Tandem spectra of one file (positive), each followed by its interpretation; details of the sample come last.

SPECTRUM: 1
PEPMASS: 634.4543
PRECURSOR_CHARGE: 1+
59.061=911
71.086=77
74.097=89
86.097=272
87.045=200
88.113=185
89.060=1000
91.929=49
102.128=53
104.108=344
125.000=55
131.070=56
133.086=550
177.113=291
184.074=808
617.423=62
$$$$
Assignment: Low-mass fragments fit 104.108 C5H14NO+, 102.128 C6H16N+, 89.060 C4H9O2+, 88.113 C5H14N+, 87.045 C4H7O2+, 86.097 C5H12N+, 74.097 C4H12N+, 71.086 C5H11+, 59.061 C2H7N2+. Often a marker: 104.108 (choline), 89.060 (polyethylene glycol unit); isomers are possible. RT = 2.8 min

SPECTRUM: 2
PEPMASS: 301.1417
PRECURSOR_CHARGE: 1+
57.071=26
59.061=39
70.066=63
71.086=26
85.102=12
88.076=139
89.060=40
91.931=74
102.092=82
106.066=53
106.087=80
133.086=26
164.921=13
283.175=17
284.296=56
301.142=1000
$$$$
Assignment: Low-mass fragments fit 106.087 C4H12NO2+, 106.066 C7H8N+, 89.060 C4H9O2+, 88.076 C4H10NO+, 85.102 C6H13+, 71.086 C5H11+, 70.066 C4H8N+, 59.061 C2H7N2+, 57.071 C4H9+. Often a marker: 89.060 (polyethylene glycol unit), 70.066 (proline immonium); isomers are possible. RT = 2.9 min

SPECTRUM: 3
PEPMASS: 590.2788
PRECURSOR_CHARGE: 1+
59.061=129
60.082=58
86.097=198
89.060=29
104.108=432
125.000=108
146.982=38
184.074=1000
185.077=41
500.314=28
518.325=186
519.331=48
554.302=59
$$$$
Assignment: Candidate ion formulas, none certain: C32H45KN3O3S+ (score 0.56, explains 87%). If right, neutral C32H45N3O3S, [M+K]+. Assuming C32H45KN3O3S+: peaks explained: 125.000 C4H6KO2+, 104.108 C5H14NO+, 86.097 C5H12N+, 60.082 C3H10N+, 59.061 C2H7N2+. RT = 2.9 min

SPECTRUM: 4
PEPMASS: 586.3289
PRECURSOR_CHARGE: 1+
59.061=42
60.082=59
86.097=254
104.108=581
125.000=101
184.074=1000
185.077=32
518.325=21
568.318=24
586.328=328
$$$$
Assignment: Low-mass fragments fit 104.108 C5H14NO+, 86.097 C5H12N+, 60.082 C3H10N+. Often a marker: 104.108 (choline); isomers are possible. RT = 2.7 min

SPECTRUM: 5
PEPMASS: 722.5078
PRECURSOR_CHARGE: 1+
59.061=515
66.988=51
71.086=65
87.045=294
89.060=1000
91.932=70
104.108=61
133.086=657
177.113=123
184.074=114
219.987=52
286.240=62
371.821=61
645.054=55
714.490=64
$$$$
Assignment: Ion C37H72NO12+, likely [M+NH4]+ of C37H68O12; structure open. This scan alone may not settle the call. Estimated probability 0.72. RT = 2.7 min.
Assigned peaks: 286.240: C16H32NO3+ | 177.113: C8H17O4+ | 133.086: C6H13O3+ | 89.060: C4H9O2+ | 87.045: C4H7O2+ | 71.086: C5H11+
Ranked candidates for C37H68O12 [M+NH4]+: CCCCCCCCCc1ccc(OCCOCCOCCOCCOCCOCCOCCOCCOCCOCCOCCO)cc1 (0.36) | not listed (0.64)

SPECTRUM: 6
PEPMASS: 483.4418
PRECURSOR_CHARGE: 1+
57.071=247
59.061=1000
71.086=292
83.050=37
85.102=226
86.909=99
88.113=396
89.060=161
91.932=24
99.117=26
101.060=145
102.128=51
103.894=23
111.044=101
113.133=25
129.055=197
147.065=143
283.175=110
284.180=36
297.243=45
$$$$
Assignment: Ion C30H59O4+, likely [M+H]+ of C30H58O4; structure open. This scan alone may not settle the call. Estimated probability 0.91. RT = 2.8 min.
Assigned peaks: 297.243: C18H33O3+ | 147.065: C6H11O4+ | 129.055: C6H9O3+ | 111.044: C6H7O2+ | 101.060: C5H9O2+ | 85.102: C6H13+ | 71.086: C5H11+ | 57.071: C4H9+
Ranked candidates for C30H58O4 [M+H]+: bis(10-methylundecyl) hexanedioate, CC(C)CCCCCCCCCOC(=O)CCCCC(=O)OCCCCCCCCCC(C)C (0.21) | didodecyl hexanedioate, CCCCCCCCCCCCOC(=O)CCCCC(=O)OCCCCCCCCCCCC (0.08) | bis(2-ethyldecyl) hexanedioate, CCCCCCCCC(CC)COC(=O)CCCCC(=O)OCC(CC)CCCCCCCC (0.04) | bis(2-butyloctyl) hexanedioate, CCCCCCC(CCCC)COC(=O)CCCCC(=O)OCC(CCCC)CCCCCC (0.04) | not listed (0.63)

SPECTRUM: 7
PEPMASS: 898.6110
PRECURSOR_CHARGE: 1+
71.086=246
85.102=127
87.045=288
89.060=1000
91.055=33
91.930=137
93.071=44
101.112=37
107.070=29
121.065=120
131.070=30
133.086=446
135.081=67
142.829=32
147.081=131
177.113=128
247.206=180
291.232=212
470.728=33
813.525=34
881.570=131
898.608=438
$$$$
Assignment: [M+NH4]+ of C45H84O16; a weak lead is CCCCCCCCCc1ccc(OCCOCCOCCOCCOCCOCCOCCOCCOCCOCCOCCOCCOCCOCCOCCO)cc1 or something close to it. Estimated probability 0.53. RT = 2.9 min.
Assigned peaks: 898.608: C45H88NO16+ precursor | 291.232: C19H31O2+ | 247.206: C17H27O+ | 177.113: C8H17O4+ | 147.081: C10H11O+ | 135.081: C9H11O+ | 133.086: C6H13O3+ | 121.065: C8H9O+ | 93.071: C7H9+ | 89.060: C4H9O2+ | 87.045: C4H7O2+ | 85.102: C6H13+ | 71.086: C5H11+
Ranked candidates for C45H84O16 [M+NH4]+: CCCCCCCCCc1ccc(OCCOCCOCCOCCOCCOCCOCCOCCOCCOCCOCCOCCOCCOCCOCCO)cc1 (0.38) | CCCCCCCCCc1ccccc1OCCOCCOCCOCCOCCOCCOCCOCCOCCOCCOCCOCCOCCOCCOCCO (0.06) | CCC(C)CCC(CC)c1ccc(OCCOCCOCCOCCOCCOCCOCCOCCOCCOCCOCCOCCOCCOCCOCCO)cc1 (0.04) | CCCCCCC(C)(C)c1ccc(OCCOCCOCCOCCOCCOCCOCCOCCOCCOCCOCCOCCOCCOCCOCCO)cc1 (0.04) | CCCCCC(C)(CC)c1ccc(OCCOCCOCCOCCOCCOCCOCCOCCOCCOCCOCCOCCOCCOCCOCCO)cc1 (0.03) | not listed (0.45)

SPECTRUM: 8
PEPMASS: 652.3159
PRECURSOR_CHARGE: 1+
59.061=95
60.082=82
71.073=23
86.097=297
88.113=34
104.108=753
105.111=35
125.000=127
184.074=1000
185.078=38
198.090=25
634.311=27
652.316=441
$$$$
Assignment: Low-mass fragments fit 104.108 C5H14NO+, 86.097 C5H12N+, 60.082 C3H10N+, 59.061 C2H7N2+. Often a marker: 104.108 (choline); isomers are possible. RT = 2.7 min

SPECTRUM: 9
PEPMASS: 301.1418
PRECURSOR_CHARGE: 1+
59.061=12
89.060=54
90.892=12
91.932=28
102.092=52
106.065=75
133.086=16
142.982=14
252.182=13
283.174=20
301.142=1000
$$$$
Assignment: Low-mass fragments fit 106.065 C7H8N+, 89.060 C4H9O2+, 59.061 C2H7N2+. Often a marker: 89.060 (polyethylene glycol unit); isomers are possible. RT = 2.7 min

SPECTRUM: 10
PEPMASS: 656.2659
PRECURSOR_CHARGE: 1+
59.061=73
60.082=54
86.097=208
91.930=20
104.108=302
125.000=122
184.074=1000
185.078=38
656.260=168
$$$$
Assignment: Low-mass fragments fit 104.108 C5H14NO+, 86.097 C5H12N+, 60.082 C3H10N+, 59.061 C2H7N2+. Often a marker: 104.108 (choline); isomers are possible. RT = 2.8 min

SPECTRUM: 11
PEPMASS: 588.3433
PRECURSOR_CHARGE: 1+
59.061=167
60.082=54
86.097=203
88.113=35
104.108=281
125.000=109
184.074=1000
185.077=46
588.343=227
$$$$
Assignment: Low-mass fragments fit 104.108 C5H14NO+, 86.097 C5H12N+, 60.082 C3H10N+, 59.061 C2H7N2+. Often a marker: 104.108 (choline); isomers are possible. RT = 3.0 min

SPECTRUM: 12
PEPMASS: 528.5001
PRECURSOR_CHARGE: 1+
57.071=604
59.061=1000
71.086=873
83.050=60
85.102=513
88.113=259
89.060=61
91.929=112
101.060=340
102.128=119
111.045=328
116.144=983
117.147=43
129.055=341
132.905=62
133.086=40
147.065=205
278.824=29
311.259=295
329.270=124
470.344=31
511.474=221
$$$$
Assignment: Ion formula C32H66NO4+; adduct and structure open. Estimated probability 0.95. RT = 2.8 min.
Assigned peaks: 511.474: C32H63O4+ loss of NH3 | 329.270: C19H37O4+ | 147.065: C6H11O4+ | 129.055: C6H9O3+ | 111.045: C6H7O2+ | 101.060: C5H9O2+ | 85.102: C6H13+ | 83.050: C5H7O+ | 71.086: C5H11+ | 57.071: C4H9+

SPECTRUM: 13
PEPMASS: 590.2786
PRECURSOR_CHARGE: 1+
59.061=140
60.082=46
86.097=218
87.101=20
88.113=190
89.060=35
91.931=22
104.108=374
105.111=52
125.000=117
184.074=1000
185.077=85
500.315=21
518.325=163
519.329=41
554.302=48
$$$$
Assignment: Candidate ion formulas, none certain: C32H45KN3O3S+ (score 0.59, explains 87%). If right, neutral C32H45N3O3S, [M+K]+. Assuming C32H45KN3O3S+: peaks explained: 125.000 C4H6KO2+, 104.108 C5H14NO+, 88.113 C5H14N+, 86.097 C5H12N+, 60.082 C3H10N+, 59.061 C2H7N2+. RT = 2.7 min

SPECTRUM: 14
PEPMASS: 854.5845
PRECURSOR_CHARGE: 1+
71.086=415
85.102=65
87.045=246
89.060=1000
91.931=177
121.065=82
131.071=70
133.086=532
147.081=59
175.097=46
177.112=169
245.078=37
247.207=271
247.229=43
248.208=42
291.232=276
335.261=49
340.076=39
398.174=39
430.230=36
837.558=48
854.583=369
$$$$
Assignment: [M+NH4]+ of C43H80O15; a weak lead is CCCCCCCCCc1ccc(OCCOCCOCCOCCOCCOCCOCCOCCOCCOCCOCCOCCOCCOCCO)cc1 or something close to it. Estimated probability 0.52. RT = 2.9 min.
Assigned peaks: 854.583: C43H84NO15+ precursor | 837.558: C43H81O15+ loss of NH3 | 335.261: C21H35O3+ | 291.232: C19H31O2+ | 247.229: C14H31O3+ | 247.207: C17H27O+ | 177.112: C8H17O4+ | 175.097: C8H15O4+ | 147.081: C10H11O+ | 133.086: C6H13O3+ | 131.071: C6H11O3+ | 121.065: C8H9O+ | 89.060: C4H9O2+ | 87.045: C4H7O2+ | 85.102: C6H13+ | 71.086: C5H11+
Ranked candidates for C43H80O15 [M+NH4]+: CCCCCCCCCc1ccc(OCCOCCOCCOCCOCCOCCOCCOCCOCCOCCOCCOCCOCCOCCO)cc1 (0.33) | CCC(C)CCC(CC)c1ccc(OCCOCCOCCOCCOCCOCCOCCOCCOCCOCCOCCOCCOCCOCCO)cc1 (0.06) | CCCCCCC(C)(C)c1ccc(OCCOCCOCCOCCOCCOCCOCCOCCOCCOCCOCCOCCOCCOCCO)cc1 (0.04) | not listed (0.57)

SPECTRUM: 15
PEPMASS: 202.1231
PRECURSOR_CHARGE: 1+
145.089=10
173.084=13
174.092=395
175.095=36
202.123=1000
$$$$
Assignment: Tentatively 6-ethoxy-2,4-dimethylquinoline, CCOc1ccc2nc(C)cc(C)c2c1 (C13H15NO, [M+H]+). Estimated probability 0.67. RT = 2.8 min.
Assigned peaks: 202.123: C13H16NO+ precursor | 174.092: C11H12NO+ loss of C2H4
Ranked candidates for C13H15NO [M+H]+: 6-ethoxy-2,4-dimethylquinoline, CCOc1ccc2nc(C)cc(C)c2c1 (0.67) | not listed (0.33)

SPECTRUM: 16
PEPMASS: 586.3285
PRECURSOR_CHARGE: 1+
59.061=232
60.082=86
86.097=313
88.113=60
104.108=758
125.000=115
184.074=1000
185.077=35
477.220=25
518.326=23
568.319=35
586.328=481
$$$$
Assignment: Low-mass fragments fit 104.108 C5H14NO+, 88.113 C5H14N+, 86.097 C5H12N+, 60.082 C3H10N+, 59.061 C2H7N2+. Often a marker: 104.108 (choline); isomers are possible. RT = 2.8 min

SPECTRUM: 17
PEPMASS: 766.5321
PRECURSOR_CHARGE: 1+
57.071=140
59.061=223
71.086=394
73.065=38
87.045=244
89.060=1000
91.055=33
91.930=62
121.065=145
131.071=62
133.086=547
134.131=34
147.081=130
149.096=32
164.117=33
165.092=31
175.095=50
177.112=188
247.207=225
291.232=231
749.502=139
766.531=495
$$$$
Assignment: [M+NH4]+ of C39H72O13; a weak lead is CCCCCCCCCc1ccc(OCCOCCOCCOCCOCCOCCOCCOCCOCCOCCOCCOCCO)cc1 or something close to it. Estimated probability 0.53. RT = 2.9 min.
Assigned peaks: 766.531: C39H76NO13+ precursor | 291.232: C19H31O2+ | 247.207: C17H27O+ | 177.112: C8H17O4+ | 147.081: C10H11O+ | 133.086: C6H13O3+ | 131.071: C6H11O3+ | 121.065: C8H9O+ | 89.060: C4H9O2+ | 87.045: C4H7O2+ | 71.086: C5H11+ | 57.071: C4H9+
Ranked candidates for C39H72O13 [M+NH4]+: CCCCCCCCCc1ccc(OCCOCCOCCOCCOCCOCCOCCOCCOCCOCCOCCOCCO)cc1 (0.34) | CCCCCCC(C)(C)c1ccc(OCCOCCOCCOCCOCCOCCOCCOCCOCCOCCOCCOCCO)cc1 (0.10) | CCC(C)CCC(CC)c1ccc(OCCOCCOCCOCCOCCOCCOCCOCCOCCOCCOCCOCCO)cc1 (0.06) | CCCCC(CCCC)c1ccc(OCCOCCOCCOCCOCCOCCOCCOCCOCCOCCOCCOCCO)cc1 (0.03) | not listed (0.47)

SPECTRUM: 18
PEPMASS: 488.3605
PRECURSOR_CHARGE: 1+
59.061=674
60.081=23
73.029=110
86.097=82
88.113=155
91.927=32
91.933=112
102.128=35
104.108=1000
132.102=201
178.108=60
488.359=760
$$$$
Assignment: Best ion formula, uncertain: C26H50NO7+. This scan alone may not settle the call. Estimated probability 0.66. RT = 2.8 min.
Assigned peaks: 488.359: C26H50NO7+ precursor | 178.108: C7H16NO4+ | 73.029: C3H5O2+

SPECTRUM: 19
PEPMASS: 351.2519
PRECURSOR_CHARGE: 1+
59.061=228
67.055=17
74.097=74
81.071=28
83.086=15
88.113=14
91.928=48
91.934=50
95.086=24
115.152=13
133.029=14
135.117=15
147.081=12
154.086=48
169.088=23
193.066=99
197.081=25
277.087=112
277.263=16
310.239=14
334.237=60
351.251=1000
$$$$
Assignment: Low-mass fragments fit 95.086 C7H11+, 88.113 C5H14N+, 83.086 C6H11+, 81.071 C6H9+, 74.097 C4H12N+, 67.055 C5H7+, 59.061 C2H7N2+. RT = 2.8 min

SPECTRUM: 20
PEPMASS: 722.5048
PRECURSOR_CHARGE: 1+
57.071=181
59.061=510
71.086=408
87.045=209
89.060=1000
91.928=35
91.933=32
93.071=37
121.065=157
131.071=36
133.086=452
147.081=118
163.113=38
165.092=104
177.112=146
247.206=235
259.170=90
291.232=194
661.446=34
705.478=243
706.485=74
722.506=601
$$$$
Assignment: [M+NH4]+ of C37H68O12; a weak lead is CCCCCCCCCc1ccc(OCCOCCOCCOCCOCCOCCOCCOCCOCCOCCOCCO)cc1 or something close to it. Class: Phenol ethers. Estimated probability 0.53. RT = 3.0 min.
Assigned peaks: 722.506: C37H72NO12+ precursor | 705.478: C37H69O12+ loss of NH3 | 291.232: C19H31O2+ | 259.170: C17H23O2+ | 247.206: C17H27O+ | 177.112: C8H17O4+ | 165.092: C10H13O2+ | 147.081: C10H11O+ | 133.086: C6H13O3+ | 121.065: C8H9O+ | 89.060: C4H9O2+ | 87.045: C4H7O2+ | 71.086: C5H11+ | 57.071: C4H9+
Ranked candidates for C37H68O12 [M+NH4]+: CCCCCCCCCc1ccc(OCCOCCOCCOCCOCCOCCOCCOCCOCCOCCOCCO)cc1 (0.35) | CCCCCCC(C)(C)c1ccc(OCCOCCOCCOCCOCCOCCOCCOCCOCCOCCOCCO)cc1 (0.11) | CCC(C)CCC(CC)c1ccc(OCCOCCOCCOCCOCCOCCOCCOCCOCCOCCOCCO)cc1 (0.07) | not listed (0.47)

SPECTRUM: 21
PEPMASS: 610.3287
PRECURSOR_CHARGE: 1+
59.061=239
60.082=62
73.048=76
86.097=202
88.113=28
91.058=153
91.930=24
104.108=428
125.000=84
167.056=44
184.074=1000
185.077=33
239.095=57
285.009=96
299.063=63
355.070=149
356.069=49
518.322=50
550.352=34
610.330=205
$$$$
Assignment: Low-mass fragments fit 104.108 C5H14NO+, 86.097 C5H12N+, 60.082 C3H10N+, 59.061 C2H7N2+. Often a marker: 104.108 (choline); isomers are possible. RT = 2.8 min

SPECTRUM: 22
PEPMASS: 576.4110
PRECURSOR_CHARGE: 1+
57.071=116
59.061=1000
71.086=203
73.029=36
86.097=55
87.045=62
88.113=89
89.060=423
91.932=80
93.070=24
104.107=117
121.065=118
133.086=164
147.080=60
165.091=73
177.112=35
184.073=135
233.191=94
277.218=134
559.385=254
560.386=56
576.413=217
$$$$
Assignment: Ion formula C30H58NO9+; adduct and structure open. Estimated probability 1.00. RT = 3.0 min.
Assigned peaks: 576.413: C30H58NO9+ precursor | 559.385: C30H55O9+ loss of NH3 | 277.218: C18H29O2+ | 233.191: C16H25O+ | 165.091: C10H13O2+ | 147.080: C10H11O+ | 133.086: C6H13O3+ | 121.065: C8H9O+ | 89.060: C4H9O2+ | 87.045: C4H7O2+ | 71.086: C5H11+ | 57.071: C4H9+

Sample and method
Mass spectrometer: Q-Exactive
Preparation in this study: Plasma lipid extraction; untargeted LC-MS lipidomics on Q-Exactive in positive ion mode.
This injection: run type: pooled QC
Dataset: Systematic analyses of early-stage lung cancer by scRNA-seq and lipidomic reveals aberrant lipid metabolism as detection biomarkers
